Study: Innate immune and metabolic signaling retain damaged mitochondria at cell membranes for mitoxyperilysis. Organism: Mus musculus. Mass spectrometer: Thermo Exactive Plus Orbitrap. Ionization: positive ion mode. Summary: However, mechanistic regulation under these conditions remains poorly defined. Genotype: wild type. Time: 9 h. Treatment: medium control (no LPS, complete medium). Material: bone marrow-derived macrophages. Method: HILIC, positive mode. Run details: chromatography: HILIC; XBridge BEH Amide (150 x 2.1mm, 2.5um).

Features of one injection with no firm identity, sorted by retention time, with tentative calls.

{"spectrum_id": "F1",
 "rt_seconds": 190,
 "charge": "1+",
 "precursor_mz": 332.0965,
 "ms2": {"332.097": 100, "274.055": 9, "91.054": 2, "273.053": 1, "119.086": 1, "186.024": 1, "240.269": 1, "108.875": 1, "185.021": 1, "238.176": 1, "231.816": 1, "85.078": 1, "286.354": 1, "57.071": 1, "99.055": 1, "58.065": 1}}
The ion is C19H16NaO4+. What was isolated is the M+1 isotope of that ion.

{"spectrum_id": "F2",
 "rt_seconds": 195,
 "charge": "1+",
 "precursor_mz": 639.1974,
 "ms2": {"331.094": [100, "C19H16NaO4+"], "273.052": 4}}
Ion C38H32NaO8+, likely [2M+Na]+ of C19H16O4; structure open. Another ion of the same compound would help confirm this.

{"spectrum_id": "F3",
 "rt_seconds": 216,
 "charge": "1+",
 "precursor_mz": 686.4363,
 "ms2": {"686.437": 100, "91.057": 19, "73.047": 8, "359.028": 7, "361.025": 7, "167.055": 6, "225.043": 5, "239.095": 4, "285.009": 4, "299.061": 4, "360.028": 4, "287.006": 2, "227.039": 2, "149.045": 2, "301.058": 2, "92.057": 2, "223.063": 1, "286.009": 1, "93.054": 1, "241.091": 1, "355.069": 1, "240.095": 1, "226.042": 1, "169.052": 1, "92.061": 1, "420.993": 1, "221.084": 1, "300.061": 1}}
Low-mass fragments fit 149.045 C5H9O5+, 93.054 C3H9O3+. No confident formula. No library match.
